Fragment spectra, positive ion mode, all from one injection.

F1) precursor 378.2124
79.055; 354 = C6H7+
81.070; 89 = C6H9+
93.070; 540 = C7H9+
95.049; 344 = C6H7O+
95.086; 145 = C7H11+
97.065; 88 = C6H9O+
107.086; 91 = C8H11+
119.086; 87 = C9H11+
121.101; 1000 = C9H13+
123.080; 78 = C8H11O+
135.081; 66 = C9H11O+
137.096; 117 = C9H13O+
139.112; 227 = C9H15O+
147.081; 70 = C10H11O+
151.112; 66 = C10H15O+
161.096; 68 = C11H13O+
165.091; 406 = C10H13O2+
255.140; 92
283.134; 91
283.170; 101
315.159; 110
315.196; 92
329.144; 92
329.170; 91
343.154; 101
343.191; 182
361.163; 137
361.202; 198
ID: Likely formula C17H28O8 ([M+NH4]+, ion C17H32NO8+). Elutes at 8.6 min.

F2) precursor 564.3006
83.049; 188 = C5H7O+
89.060; 105 = C4H9O2+
91.891; 121
93.070; 146 = C7H9+
95.049; 107 = C6H7O+
95.086; 124 = C7H11+
99.044; 185 = C5H7O2+
101.060; 230 = C5H9O2+
107.086; 120 = C8H11+
109.065; 119 = C7H9O+
109.101; 135 = C8H13+
111.044; 462 = C6H7O2+
119.086; 107 = C9H11+
123.080; 112 = C8H11O+
125.060; 145 = C7H9O2+
129.055; 454 = C6H9O3+
133.101; 146 = C10H13+
135.080; 102 = C9H11O+
137.060; 115 = C8H9O2+
143.086; 107 = C11H11+
147.065; 313 = C6H11O4+
147.081; 102 = C10H11O+
161.097; 120 = C11H13O+
173.096; 128 = C12H13O+
183.102; 239 = C10H15O3+
201.112; 1000 = C10H17O4+
329.163; 141
401.217; 180 = C20H33O8+
ID: Likely formula C26H42O12 ([M+NH4]+, ion C26H46NO12+). Likely class: Carboxylic acids and derivatives. A better scan would help confirm this. Elutes at 8.7 min.
Structure candidates for C26H42O12 [M+NH4]+, most likely first: O=C(O)CCCCC(=O)OCCCCOC(=O)CCCCC(=O)OCCCCOC(=O)CCCCC(=O)O (in silico): 14%; none of these: 86%

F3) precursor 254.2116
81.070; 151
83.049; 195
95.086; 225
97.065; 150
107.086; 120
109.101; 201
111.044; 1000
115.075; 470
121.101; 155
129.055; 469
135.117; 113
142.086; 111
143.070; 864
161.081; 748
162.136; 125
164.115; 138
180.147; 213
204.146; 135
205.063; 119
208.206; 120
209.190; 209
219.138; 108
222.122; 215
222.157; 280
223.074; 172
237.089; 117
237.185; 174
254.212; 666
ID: Ion formula C15H28NO2+; adduct and structure open. Elutes at 8.7 min.

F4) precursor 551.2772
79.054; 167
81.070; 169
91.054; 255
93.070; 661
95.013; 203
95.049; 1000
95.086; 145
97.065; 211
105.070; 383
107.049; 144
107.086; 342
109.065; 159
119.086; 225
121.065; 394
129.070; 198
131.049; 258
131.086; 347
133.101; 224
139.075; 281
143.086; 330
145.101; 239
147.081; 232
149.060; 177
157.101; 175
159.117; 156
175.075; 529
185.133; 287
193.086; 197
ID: Small ions: 159.117 C12H15+, 157.101 C12H13+, 145.101 C11H13+, 143.086 C11H11+, 133.101 C10H13+, 131.086 C10H11+, 129.070 C10H9+, 121.065 C8H9O+, 119.086 C9H11+, 109.065 C7H9O+, 107.086 C8H11+, 107.049 C7H7O+, 105.070 C8H9+, 97.065 C6H9O+, 95.086 C7H11+, 95.049 C6H7O+, 95.013 C5H3O2+, 93.070 C7H9+, 91.054 C7H7+, 81.070 C6H9+, 79.054 C6H7+. Commonly read as 91.054 (benzyl or tropylium), though other structures fit. Candidate ion formulas, none certain: C29H44O8P+ (100% of fragment height). Elutes at 8.7 min.

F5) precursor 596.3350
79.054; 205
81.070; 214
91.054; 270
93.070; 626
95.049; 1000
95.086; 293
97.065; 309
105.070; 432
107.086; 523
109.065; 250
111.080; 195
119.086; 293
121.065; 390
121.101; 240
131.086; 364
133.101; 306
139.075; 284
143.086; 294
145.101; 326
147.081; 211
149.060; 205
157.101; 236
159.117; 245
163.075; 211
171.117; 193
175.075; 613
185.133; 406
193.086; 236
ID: Candidate ion formulas, none certain: C31H51NO8P+ (100% of fragment height). Assuming C31H51NO8P+: peaks explained: 193.086 C11H13O3+, 185.133 C14H17+, 175.075 C11H11O2+, 171.117 C13H15+, 163.075 C10H11O2+, 159.117 C12H15+, 157.101 C12H13+, 149.060 C9H9O2+, 147.081 C10H11O+, 145.101 C11H13+, 143.086 C11H11+, 139.075 C8H11O2+, 133.101 C10H13+, 131.086 C10H11+, 121.101 C9H13+, 121.065 C8H9O+, 119.086 C9H11+, 111.080 C7H11O+, 109.065 C7H9O+, 107.086 C8H11+, 105.070 C8H9+, 97.065 C6H9O+, 95.086 C7H11+, 95.049 C6H7O+, 93.070 C7H9+, 91.054 C7H7+, 81.070 C6H9+, 79.054 C6H7+. Elutes at 8.7 min.

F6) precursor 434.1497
76.040; 199 = C2H6NO2+
81.070; 404 = C6H9+
95.085; 113 = C7H11+
102.055; 242 = C4H8NO2+
109.065; 442 = C7H9O+
126.091; 223 = C7H12NO+
133.101; 152 = C10H13+
159.081; 132 = C11H11O+
161.097; 122 = C11H13O+
183.117; 114 = C14H15+
191.062; 310 = C12H12Cl+
201.091; 114 = C13H13O2+
209.096; 108 = C15H13O+
211.112; 364 = C15H15O+
217.077; 142 = C14H14Cl+
219.057; 1000 = C13H12ClO+
219.091; 172
223.149; 139 = C17H19+
225.127; 107 = C16H17O+
245.073; 173 = C12H17Cl2N+•
251.143; 545 = C18H19O+
259.124; 222
268.169; 108 = C18H22NO+
276.152; 110 = C17H23ClN+
287.120; 316 = C18H20ClO+
304.146; 480 = C18H23ClNO+
362.154; 193
399.218; 140
ID: Tentative composition C20H30Cl2NO5+. Elutes at 8.7 min.

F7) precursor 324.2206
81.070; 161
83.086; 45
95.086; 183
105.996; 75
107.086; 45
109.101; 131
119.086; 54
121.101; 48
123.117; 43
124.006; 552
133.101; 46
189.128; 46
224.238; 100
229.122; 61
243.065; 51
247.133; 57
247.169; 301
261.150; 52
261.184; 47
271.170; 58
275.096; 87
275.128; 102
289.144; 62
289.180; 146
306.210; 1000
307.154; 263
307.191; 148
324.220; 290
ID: Neutral losses: H2O to 306.210. Small ions: 119.086 C9H11+, 109.101 C8H13+, 95.086 C7H11+, 81.070 C6H9+. Elutes at 8.7 min.

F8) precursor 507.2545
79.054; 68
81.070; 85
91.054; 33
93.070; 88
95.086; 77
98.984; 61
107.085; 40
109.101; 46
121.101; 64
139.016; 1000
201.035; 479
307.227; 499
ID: Small ions: 121.101 C9H13+, 95.086 C7H11+, 93.070 C7H9+, 81.070 C6H9+, 79.054 C6H7+. Elutes at 8.7 min.

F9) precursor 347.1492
81.070; 81 = C6H9+
93.070; 79 = C7H9+
109.101; 78 = C8H13+
115.039; 199 = C5H7O3+
135.081; 95 = C9H11O+
157.102; 92 = C12H13+
171.080; 104 = C12H11O+
181.085; 79 = C10H13O3+
185.096; 141 = C13H13O+
199.075; 76 = C13H11O2+
199.112; 94 = C14H15O+
209.096; 91 = C15H13O+
213.091; 307 = C14H13O2+
227.107; 183 = C15H15O2+
241.086; 175 = C15H13O3+
255.101; 175 = C16H15O3+
269.121; 78
269.153; 135 = C18H21O2+
273.112; 374 = C16H17O4+
287.128; 1000 = C17H19O4+
287.163; 122
297.149; 79
301.180; 90
311.163; 75
315.123; 242 = C18H19O5+
315.159; 189
329.174; 140
347.148; 281 = C19H23O6+ precursor
ID: Tentative composition C19H23O6+. Elutes at 8.7 min.

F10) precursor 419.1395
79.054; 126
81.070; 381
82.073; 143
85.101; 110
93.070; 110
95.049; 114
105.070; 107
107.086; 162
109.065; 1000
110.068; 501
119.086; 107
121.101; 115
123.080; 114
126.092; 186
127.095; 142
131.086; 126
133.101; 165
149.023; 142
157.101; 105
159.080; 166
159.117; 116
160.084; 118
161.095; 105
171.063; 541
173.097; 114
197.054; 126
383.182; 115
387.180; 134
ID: Small ions: 159.117 C12H15+, 157.101 C12H13+, 133.101 C10H13+, 131.086 C10H11+, 126.092 C7H12NO+, 123.080 C8H11O+, 121.101 C9H13+, 119.086 C9H11+, 109.065 C7H9O+, 107.086 C8H11+, 105.070 C8H9+, 95.049 C6H7O+, 93.070 C7H9+, 85.101 C6H13+, 81.070 C6H9+, 79.054 C6H7+. Elutes at 8.8 min.

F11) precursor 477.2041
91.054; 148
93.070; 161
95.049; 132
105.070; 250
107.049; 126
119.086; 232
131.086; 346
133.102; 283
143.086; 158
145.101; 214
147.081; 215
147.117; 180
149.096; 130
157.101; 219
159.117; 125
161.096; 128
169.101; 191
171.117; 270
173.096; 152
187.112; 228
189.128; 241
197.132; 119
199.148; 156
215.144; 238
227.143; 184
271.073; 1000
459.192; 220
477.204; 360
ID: Candidate ion formulas, none certain: C25H34O7P+ (95% of fragment height). The first would be C25H33O7P as [M+H]+. Assuming C25H34O7P+: peaks explained: 459.192 C25H32O6P+, 271.073 C12H16O5P+, 227.143 C16H19O+, 215.144 C15H19O+, 199.148 C15H19+, 197.132 C15H17+, 189.128 C13H17O+, 187.112 C13H15O+, 173.096 C12H13O+, 171.117 C13H15+, 169.101 C13H13+, 161.096 C11H13O+, 159.117 C12H15+, 157.101 C12H13+, 149.096 C10H13O+, 147.117 C11H15+, 147.081 C10H11O+, 145.101 C11H13+, 143.086 C11H11+, 133.102 C10H13+, 131.086 C10H11+, 119.086 C9H11+, 107.049 C7H7O+, 105.070 C8H9+, 95.049 C6H7O+, 93.070 C7H9+, 91.054 C7H7+. Elutes at 8.8 min.

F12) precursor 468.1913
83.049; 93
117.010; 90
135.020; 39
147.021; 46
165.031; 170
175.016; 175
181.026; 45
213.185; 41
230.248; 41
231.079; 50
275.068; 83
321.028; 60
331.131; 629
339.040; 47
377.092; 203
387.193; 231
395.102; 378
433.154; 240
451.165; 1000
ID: Neutral losses: NH3 to 451.165, H2O + NH3 to 433.154. Candidate ion formulas, none certain: C24H32NNaO5P+ (88% of fragment height); C25H32ClNNaO4+ (88% of fragment height). The first would be C24H32NO5P as [M+Na]+. Assuming C24H32NNaO5P+: fragments: 451.165 C24H29NaO5P+, 395.102 C20H21NaO5P+, 339.040 C16H13NaO5P+, 213.185 C13H25O2+, 83.049 C5H7O+. Elutes at 8.8 min.

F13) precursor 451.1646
83.050; 212
101.061; 37
117.010; 184
135.020; 62 = C4H8O3P+
147.021; 84 = C5H8O3P+
147.117; 37
165.031; 291 = C5H10O4P+
175.016; 446 = C6H8O4P+
181.026; 79 = C5H10O5P+
227.048; 69 = C10H12O4P+
231.079; 95 = C10H16O4P+
275.068; 159
313.121; 76 = C15H22O5P+
321.029; 106 = C11H15O7P2+
331.131; 1000
339.041; 79
369.180; 31
377.092; 296 = C15H23O7P2+
387.193; 331
395.102; 532 = C15H25O8P2+
433.154; 329 = C19H31O7P2+
451.163; 521 = C19H33O8P2+ precursor
ID: Tentative composition C19H33O8P2+. Elutes at 8.8 min.

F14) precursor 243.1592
81.070; 161 = C6H9+
83.049; 168 = C5H7O+
91.054; 88 = C7H7+
93.070; 47 = C7H9+
95.086; 91 = C7H11+
97.065; 59 = C6H9O+
105.070; 130 = C8H9+
107.086; 64 = C8H11+
109.065; 45 = C7H9O+
109.101; 52 = C8H13+
119.086; 126 = C9H11+
121.101; 87 = C9H13+
123.080; 49 = C8H11O+
123.117; 120 = C9H15+
133.101; 77 = C10H13+
141.091; 43 = C8H13O2+
147.080; 52 = C10H11O+
147.117; 780 = C11H15+
151.075; 42
157.101; 138 = C12H13+
165.128; 374 = C11H17O+
175.112; 157 = C12H15O+
183.117; 38
193.122; 107 = C12H17O2+
207.137; 62
211.133; 156 = C12H19O3+
226.081; 117
229.144; 1000 = C12H21O4+
ID: Tentatively the lipid FA 12:2;O2 methyl ester (C13H22O4, [M+H]+). Elutes at 8.8 min.

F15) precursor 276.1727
79.054; 88 = C6H7+
81.070; 384 = C6H9+
83.086; 231 = C6H11+
90.995; 234 = C3H4ClO+
93.070; 197 = C7H9+
95.086; 878 = C7H11+
107.086; 182 = C8H11+
109.101; 307 = C8H13+
119.026; 132 = C5H8ClO+
121.101; 311 = C9H13+
123.117; 92 = C9H15+
129.047; 170 = C7H10Cl+
135.117; 340 = C10H15+
143.062; 362 = C8H12Cl+
145.102; 98 = C11H13+
157.078; 338 = C9H14Cl+
177.164; 267 = C13H21+
187.148; 99
195.175; 1000 = C13H23O+
213.141; 182 = C13H22Cl+
216.102; 92
223.124; 178 = C14H20Cl+
223.170; 699
231.153; 89
240.196; 989 = C14H26NO2+
241.180; 92
244.098; 116
259.148; 100
ID: Tentative composition C14H27ClNO2+. Elutes at 8.9 min.

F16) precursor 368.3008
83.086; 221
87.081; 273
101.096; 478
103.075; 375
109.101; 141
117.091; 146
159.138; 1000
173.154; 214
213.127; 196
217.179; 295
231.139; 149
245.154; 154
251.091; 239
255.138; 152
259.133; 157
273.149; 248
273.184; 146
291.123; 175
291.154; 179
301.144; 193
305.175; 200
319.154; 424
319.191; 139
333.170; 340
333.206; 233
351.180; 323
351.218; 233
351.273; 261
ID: Likely formula C18H38O6 ([M+NH4]+, ion C18H42NO6+). Some main peaks are unassigned, so the spectrum may be mixed. Elutes at 8.9 min.

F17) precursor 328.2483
81.070; 85 = C6H9+
93.070; 84 = C7H9+
95.086; 110 = C7H11+
97.065; 98 = C6H9O+
107.086; 103 = C8H11+
109.101; 88 = C8H13+
123.080; 105 = C8H11O+
129.091; 169 = C7H13O2+
140.107; 318 = C8H14NO+
155.107; 223 = C9H15O2+
158.118; 1000 = C8H16NO2+
175.112; 81 = C12H15O+
176.128; 430 = C8H18NO3+
205.122; 84
219.102; 153
233.117; 80
233.154; 82 = C15H21O2+
235.134; 83
247.097; 136
251.128; 238
261.150; 114
279.123; 231
279.160; 124
293.175; 155
297.134; 90
310.239; 182
311.148; 110
328.249; 437 = C18H34NO4+ precursor
ID: Likely CC(C)CC1NC(=O)CCCCCCCC(C)OC(=O)CC1O or a close isomer (C18H33NO4, [M+H]+). Elutes at 8.9 min.

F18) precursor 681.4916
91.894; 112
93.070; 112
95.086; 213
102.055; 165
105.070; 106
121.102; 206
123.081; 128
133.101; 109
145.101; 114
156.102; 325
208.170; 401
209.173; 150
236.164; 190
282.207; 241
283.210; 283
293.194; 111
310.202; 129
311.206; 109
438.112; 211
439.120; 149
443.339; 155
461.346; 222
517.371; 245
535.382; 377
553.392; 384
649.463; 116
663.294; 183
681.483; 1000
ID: Small ions: 156.102 C8H14NO2+, 145.101 C11H13+, 133.101 C10H13+, 123.081 C8H11O+, 121.102 C9H13+, 105.070 C8H9+, 102.055 C4H8NO2+, 95.086 C7H11+, 93.070 C7H9+. Elutes at 8.9 min.

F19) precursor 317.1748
81.070; 46 = C6H9+
93.070; 32 = C7H9+
107.086; 35 = C8H11+
109.065; 33 = C7H9O+
119.086; 47 = C9H11+
133.101; 70 = C10H13+
135.081; 40 = C9H11O+
137.060; 107 = C8H9O2+
145.102; 37 = C11H13+
159.117; 62 = C12H15+
161.096; 48 = C11H13O+
169.101; 32 = C13H13+
187.111; 42 = C13H15O+
197.133; 34 = C15H17+
201.091; 43 = C13H13O2+
211.148; 34 = C16H19+
215.106; 33 = C14H15O2+
219.113; 213
239.144; 35 = C17H19O+
243.102; 68 = C15H15O3+
257.154; 101 = C17H21O2+
261.112; 68 = C15H17O4+
271.169; 43 = C18H23O2+
285.112; 42
285.149; 32 = C18H21O3+
299.164; 91 = C19H23O3+
299.200; 42
317.175; 1000 = C19H25O4+ precursor
ID: Ion formula C19H25O4+; adduct and structure open. Elutes at 9.0 min.

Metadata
Source given for the study: Ocean Environmental Samples
MS platform: Q Exactive
Method: Q Exactive LC-MS
Title: 220420 PlumesBlooms EnvMetabOrbi
Keywords: Ocean
MassIVE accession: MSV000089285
